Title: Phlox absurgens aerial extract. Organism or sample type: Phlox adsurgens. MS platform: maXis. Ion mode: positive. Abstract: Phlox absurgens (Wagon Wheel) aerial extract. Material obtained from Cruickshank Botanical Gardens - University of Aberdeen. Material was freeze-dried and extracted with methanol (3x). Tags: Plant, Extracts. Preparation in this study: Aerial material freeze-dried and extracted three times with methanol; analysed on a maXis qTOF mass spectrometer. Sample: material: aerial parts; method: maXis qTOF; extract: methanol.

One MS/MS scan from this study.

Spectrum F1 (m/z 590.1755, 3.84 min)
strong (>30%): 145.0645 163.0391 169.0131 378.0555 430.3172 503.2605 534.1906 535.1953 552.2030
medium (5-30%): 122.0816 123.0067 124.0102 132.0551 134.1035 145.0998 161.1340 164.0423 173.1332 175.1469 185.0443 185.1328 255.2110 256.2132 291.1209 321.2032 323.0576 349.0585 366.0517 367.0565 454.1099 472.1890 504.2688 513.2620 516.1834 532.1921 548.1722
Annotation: Small ions: 132.0551 C7H6N3+. No formula scored well. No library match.
